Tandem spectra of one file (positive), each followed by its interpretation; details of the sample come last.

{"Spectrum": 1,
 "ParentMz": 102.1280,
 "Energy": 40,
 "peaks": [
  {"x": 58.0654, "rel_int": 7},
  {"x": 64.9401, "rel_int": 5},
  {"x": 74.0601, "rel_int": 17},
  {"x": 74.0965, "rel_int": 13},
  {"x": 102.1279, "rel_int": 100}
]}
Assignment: Ion C6H16N+, likely [M+H]+ of C6H15N; structure open. The spectrum may be mixed. Observed at 21.1 min.

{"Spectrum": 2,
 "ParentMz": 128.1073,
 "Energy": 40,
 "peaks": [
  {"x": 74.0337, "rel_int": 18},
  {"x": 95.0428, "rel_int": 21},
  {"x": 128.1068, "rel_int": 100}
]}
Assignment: Tentative composition C7H14NO+. Another ion of the same compound would help confirm this. Observed at 21.1 min.

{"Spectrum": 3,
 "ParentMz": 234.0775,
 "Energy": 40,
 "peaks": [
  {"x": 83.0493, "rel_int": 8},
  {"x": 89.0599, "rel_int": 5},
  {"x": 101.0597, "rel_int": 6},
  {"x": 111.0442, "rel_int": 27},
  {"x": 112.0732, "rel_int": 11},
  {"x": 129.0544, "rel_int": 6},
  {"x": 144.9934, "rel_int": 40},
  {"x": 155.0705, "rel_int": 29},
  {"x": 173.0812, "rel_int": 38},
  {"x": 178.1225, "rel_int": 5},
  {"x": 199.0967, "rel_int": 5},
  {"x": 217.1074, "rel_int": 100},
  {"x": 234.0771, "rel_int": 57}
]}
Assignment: Tentative composition C7H17NNaO4S+. The spectrum may be mixed. Observed at 21.1 min.

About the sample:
Mass spectrometer: Thermo Q Exactive HF-X Orbitrap
Method: positive ion data-dependent MS/MS
Run type: pooled QC
Sample: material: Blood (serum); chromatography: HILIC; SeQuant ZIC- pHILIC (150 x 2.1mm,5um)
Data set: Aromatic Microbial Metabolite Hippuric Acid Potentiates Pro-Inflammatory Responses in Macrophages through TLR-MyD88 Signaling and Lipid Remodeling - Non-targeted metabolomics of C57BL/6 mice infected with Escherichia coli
